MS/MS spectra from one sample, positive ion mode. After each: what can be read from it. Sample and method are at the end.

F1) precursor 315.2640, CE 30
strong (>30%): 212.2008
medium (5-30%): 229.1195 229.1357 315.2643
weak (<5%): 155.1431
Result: Best ion formula, uncertain: C17H35N2O3+. Estimated probability 0.63.
Possible structures (probability): carboxymethyl-[3-(decanoylamino)propyl]-dimethylazanium, CCCCCCCCCC(=O)NCCC[N+](C)(C)CC(=O)O as [M]+, p=10%; 2-[3-(decanoylamino)propyl-dimethylazaniumyl]acetate, CCCCCCCCCC(=O)NCCC[N+](C)(C)CC(=O)[O-] as [M+H]+, p=4%; not listed, p=86%
Peak formulas, by exact mass: 315.2643 C17H35N2O3+ precursor; 212.2008 C13H26NO+; 155.1431 C10H19O+

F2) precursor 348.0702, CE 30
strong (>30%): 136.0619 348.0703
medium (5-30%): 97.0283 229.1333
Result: [M+H]+ of C10H14N5O7P; a weak lead is adenosine 5'-monophosphate, Nc1ncnc2c1ncn2C1OC(COP(=O)(O)O)C(O)C1O or something close to it. Estimated probability 0.52.
Possible structures for C10H14N5O7P [M+H]+ (probability): adenosine 5'-monophosphate, Nc1ncnc2c1ncn2C1OC(COP(=O)(O)O)C(O)C1O, p=41%; 2'-Adenylic acid, Nc1ncnc2c1ncn2C1OC(CO)C(O)C1OP(=O)(O)O, p=9%; Nc1ncnc2c1ncn2C1(P(=O)(O)O)OC(CO)C(O)C1O, p=4%; 3'-AMP, Nc1ncnc2c1ncn2C1OC(CO)C(OP(=O)(O)O)C1O, p=3%; not listed, p=43%
Peak formulas, by exact mass: 348.0703 C10H15N5O7P+ precursor; 136.0619 C5H6N5+; 97.0283 C5H5O2+

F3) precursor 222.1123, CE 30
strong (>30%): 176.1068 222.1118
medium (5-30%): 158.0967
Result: Tentatively 2-(2-oxopropylamino)-3-phenylpropanoic acid, CC(=O)CNC(Cc1ccccc1)C(=O)O (C12H15NO3, [M+H]+). Estimated probability 0.55.
Possible structures for C12H15NO3 [M+H]+ (probability): 2-(2-oxopropylamino)-3-phenylpropanoic acid, CC(=O)CNC(Cc1ccccc1)C(=O)O, p=55%; not listed, p=45%
Peak formulas, by exact mass: 222.1118 C12H16NO3+ precursor; 176.1068 C11H14NO+ (loss of CH2O2); 158.0967 C11H12N+ (loss of CH2O2 + H2O)
